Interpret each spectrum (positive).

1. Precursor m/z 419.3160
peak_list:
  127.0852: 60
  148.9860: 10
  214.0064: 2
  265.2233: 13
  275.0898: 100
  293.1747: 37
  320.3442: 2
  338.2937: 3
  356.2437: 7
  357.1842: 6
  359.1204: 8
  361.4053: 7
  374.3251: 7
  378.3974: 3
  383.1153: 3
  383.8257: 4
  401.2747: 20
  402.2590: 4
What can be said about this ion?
Best ion formula, uncertain: C26H43O4+. A better scan would help confirm this. Much of the strong signal is not assigned to this ion. It comes off at 439 s.

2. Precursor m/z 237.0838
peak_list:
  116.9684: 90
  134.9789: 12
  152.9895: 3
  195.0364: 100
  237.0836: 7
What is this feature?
Likely calcium adduct ion: CaC8H21O3S+. (p = 0.93). It comes off at 441 s.

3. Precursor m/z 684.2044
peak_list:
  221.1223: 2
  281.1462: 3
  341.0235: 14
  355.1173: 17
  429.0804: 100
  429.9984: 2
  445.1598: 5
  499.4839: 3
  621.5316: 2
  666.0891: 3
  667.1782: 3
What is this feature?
Likely siloxane background ion. A better scan would help confirm this. (p = 0.93). It comes off at 444 s.

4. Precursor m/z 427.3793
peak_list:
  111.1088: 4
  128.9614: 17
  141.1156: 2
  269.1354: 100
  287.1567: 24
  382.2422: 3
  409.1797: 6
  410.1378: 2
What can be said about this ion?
Ion formula C26H51O4+; adduct and structure open. A better scan would help confirm this. Much of the strong signal is not assigned to this ion. It comes off at 445 s.

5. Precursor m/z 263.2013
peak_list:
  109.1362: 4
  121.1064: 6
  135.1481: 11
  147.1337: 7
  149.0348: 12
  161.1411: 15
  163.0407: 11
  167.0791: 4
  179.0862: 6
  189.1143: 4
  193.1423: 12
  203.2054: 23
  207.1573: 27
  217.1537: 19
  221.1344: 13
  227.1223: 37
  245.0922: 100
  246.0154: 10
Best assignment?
Ion formula C17H27O2+; adduct and structure open. A better scan would help confirm this. Much of the strong signal is not assigned to this ion. It comes off at 449 s.

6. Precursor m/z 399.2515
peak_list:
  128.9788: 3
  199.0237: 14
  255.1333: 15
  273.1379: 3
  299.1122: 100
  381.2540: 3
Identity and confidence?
Ion formula C18H40O7P+; adduct and structure open. A better scan would help confirm this. Much of the strong signal is not assigned to this ion. It comes off at 463 s.

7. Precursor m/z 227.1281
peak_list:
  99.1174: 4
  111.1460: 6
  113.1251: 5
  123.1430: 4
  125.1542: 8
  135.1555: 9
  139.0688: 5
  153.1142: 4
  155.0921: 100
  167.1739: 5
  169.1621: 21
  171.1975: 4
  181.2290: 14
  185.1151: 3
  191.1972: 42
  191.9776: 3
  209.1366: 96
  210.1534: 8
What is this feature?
Best ion formula, uncertain: C12H19O4+. A better scan would help confirm this. Much of the strong signal is not assigned to this ion. It comes off at 465 s.

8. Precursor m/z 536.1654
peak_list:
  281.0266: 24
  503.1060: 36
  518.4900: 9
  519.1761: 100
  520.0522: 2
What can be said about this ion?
Likely siloxane background ion. A better scan would help confirm this. (p = 0.93). It comes off at 472 s.

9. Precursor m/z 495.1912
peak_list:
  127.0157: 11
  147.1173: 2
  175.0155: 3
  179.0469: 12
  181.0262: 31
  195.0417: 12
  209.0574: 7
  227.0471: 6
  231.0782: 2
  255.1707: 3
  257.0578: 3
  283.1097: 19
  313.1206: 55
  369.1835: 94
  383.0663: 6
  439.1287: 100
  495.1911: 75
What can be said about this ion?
Neutral losses: C4H8 to 439.1287. Tentative formulas, best first: C21H37O9P2+ 0.61. Top candidate: [M+H]+ of C21H36O9P2. Under C21H37O9P2+: main product ions: 439.1287 C17H29O9P2+, 383.0663 C13H21O9P2+, 369.1835 C19H30O5P+, 313.1206 C15H22O5P+, 283.1097 C14H20O4P+, 227.0471 C10H12O4P+, 209.0574 C7H14O5P+, 195.0417 C6H12O5P+, 181.0262 C5H10O5P+, 179.0469 C6H12O4P+, 127.0157 C2H8O4P+. It comes off at 504 s.

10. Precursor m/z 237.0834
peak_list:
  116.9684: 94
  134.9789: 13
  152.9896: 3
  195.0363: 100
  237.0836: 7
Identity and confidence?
Likely calcium adduct ion: CaC8H21O3S+. (p = 0.93). It comes off at 507 s.

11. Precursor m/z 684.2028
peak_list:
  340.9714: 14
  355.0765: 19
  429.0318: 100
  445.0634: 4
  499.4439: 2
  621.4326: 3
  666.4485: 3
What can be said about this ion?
Likely siloxane background ion. A better scan would help confirm this. (p = 0.93). It comes off at 517 s.

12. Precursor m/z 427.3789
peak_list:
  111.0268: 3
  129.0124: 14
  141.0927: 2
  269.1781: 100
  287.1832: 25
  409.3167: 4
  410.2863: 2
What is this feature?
Ion formula C26H51O4+; adduct and structure open. A better scan would help confirm this. Much of the strong signal is not assigned to this ion. It comes off at 530 s.

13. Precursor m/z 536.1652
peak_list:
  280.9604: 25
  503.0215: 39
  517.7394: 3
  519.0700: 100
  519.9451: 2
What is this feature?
Likely siloxane background ion. A better scan would help confirm this. (p = 0.93). It comes off at 534 s.

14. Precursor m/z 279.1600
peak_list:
  95.0858: 100  # C7H11+
  109.1015: 61  # C8H13+
  121.1013: 17  # C9H13+
  123.1170: 62  # C9H15+
  135.1171: 17  # C10H15+
  137.1327: 55  # C10H17+
  149.0235: 71  # C8H5O3+
  149.1327: 15  # C11H17+
  151.1484: 28  # C11H19+
  173.1325: 23  # C13H17+
  177.1273: 20  # C12H17O+
  181.1227: 16  # C11H17O2+ (loss of C5H6O2)
  191.1432: 15  # C13H19O+ (loss of C3H4O3)
  195.1380: 30  # C12H19O2+ (loss of C4H4O2)
  209.1536: 31  # C13H21O2+ (loss of C3H2O2)
  223.1693: 23  # C14H23O2+ (loss of C2O2)
  243.2109: 16
  261.2216: 31
What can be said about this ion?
Ion C16H23O4+, likely [M+H]+ of C16H22O4; structure open. Likely class: Benzene and substituted derivatives. (p = 0.94). It comes off at 557 s.
Structure candidates for C16H22O4 [M+H]+, most likely first: Dibutyl phthalate, CCCCOC(=O)c1ccccc1C(=O)OCCCC, p=0.30; Diisobutyl phthalate, CC(C)COC(=O)c1ccccc1C(=O)OCC(C)C, p=0.10; MEHP, CCCCC(CC)COC(=O)c1ccccc1C(=O)O, p=0.04; none of these, p=0.56

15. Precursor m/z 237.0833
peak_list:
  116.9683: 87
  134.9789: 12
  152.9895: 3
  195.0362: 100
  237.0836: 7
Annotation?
Likely calcium adduct ion: CaC8H21O3S+. (p = 0.93). It comes off at 566 s.

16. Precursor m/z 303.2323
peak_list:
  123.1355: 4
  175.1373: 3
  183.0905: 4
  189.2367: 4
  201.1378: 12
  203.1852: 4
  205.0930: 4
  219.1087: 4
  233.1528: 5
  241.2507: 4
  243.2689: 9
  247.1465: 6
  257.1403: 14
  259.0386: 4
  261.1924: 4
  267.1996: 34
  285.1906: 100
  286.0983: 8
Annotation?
Ion formula C20H31O2+; adduct and structure open. A better scan would help confirm this. Much of the strong signal is not assigned to this ion. It comes off at 573 s.

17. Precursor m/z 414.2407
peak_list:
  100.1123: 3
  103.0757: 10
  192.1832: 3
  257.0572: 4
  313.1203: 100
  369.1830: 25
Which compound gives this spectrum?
Neutral losses: C2H7N to 369.1830. Fragments with one fitting formula: 103.0757 C5H11O2+. It comes off at 578 s.

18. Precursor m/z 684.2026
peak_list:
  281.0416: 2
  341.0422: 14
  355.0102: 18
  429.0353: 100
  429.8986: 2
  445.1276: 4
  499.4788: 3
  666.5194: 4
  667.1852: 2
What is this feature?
Likely siloxane background ion. A better scan would help confirm this. (p = 0.93). It comes off at 581 s.

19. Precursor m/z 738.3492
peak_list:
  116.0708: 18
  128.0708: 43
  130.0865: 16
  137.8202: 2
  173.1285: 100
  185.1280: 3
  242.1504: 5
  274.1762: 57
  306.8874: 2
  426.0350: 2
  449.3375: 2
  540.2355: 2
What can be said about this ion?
Fragments with one fitting formula: 130.0865 C6H12NO2+, 128.0708 C6H10NO2+, 116.0708 C5H10NO2+. It comes off at 581 s.

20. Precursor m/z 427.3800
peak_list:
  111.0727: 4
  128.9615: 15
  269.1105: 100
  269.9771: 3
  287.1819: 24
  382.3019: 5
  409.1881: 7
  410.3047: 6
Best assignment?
Ion formula C26H51O4+; adduct and structure open. A better scan would help confirm this. Much of the strong signal is not assigned to this ion. It comes off at 592 s.

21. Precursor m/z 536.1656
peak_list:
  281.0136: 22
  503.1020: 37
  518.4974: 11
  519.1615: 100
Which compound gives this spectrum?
Likely siloxane background ion. A better scan would help confirm this. (p = 0.93). It comes off at 597 s.

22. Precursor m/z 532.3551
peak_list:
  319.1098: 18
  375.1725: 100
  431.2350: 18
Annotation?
Tentative formulas, best first: C31H51NO4P+ 0.81. Top candidate: [M+H]+ of C31H50NO4P. Under C31H51NO4P+: main product ions: 431.2350 C25H36O4P+, 375.1725 C21H28O4P+, 319.1098 C17H20O4P+. It comes off at 599 s.

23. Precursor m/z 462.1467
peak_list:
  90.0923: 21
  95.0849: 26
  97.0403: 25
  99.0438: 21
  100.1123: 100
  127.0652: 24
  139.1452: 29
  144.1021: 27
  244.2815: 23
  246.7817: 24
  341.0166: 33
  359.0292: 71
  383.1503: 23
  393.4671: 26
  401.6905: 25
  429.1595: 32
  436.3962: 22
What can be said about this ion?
Likely siloxane background ion. A better scan would help confirm this. (p = 0.93). It comes off at 600 s.

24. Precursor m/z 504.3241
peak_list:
  100.1122: 3
  263.0464: 2
  319.1097: 23  # C17H20O4P+
  375.1725: 100  # C21H28O4P+
  431.2353: 16  # C25H36O4P+ (loss of C4H11N)
Identity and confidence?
Ion C29H47NO4P+, likely [M+NH4]+ of C29H43O4P; structure open. (p = 0.73). It comes off at 608 s.
Structure candidates for C29H43O4P [M+NH4]+, most likely first: CC(C)(C)c1cc2c(c(C(C)(C)C)c1)OP(=O)(O)Oc1c(cc(C(C)(C)C)cc1C(C)(C)C)C2, p=0.37; none of these, p=0.63

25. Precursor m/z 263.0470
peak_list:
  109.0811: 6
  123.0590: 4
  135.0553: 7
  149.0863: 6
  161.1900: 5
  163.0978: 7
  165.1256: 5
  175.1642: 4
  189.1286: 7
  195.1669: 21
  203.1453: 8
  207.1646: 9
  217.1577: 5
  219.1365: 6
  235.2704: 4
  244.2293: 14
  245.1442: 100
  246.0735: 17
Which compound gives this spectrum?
Best ion formula, uncertain: C13H12O4P+. A better scan would help confirm this. Much of the strong signal is not assigned to this ion. It comes off at 626 s.

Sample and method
Organism: Mus musculus
Acquired on: LTQ Orbitrap Velos
Time: 2 days
Method: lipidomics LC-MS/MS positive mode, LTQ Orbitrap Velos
Material: lung
Data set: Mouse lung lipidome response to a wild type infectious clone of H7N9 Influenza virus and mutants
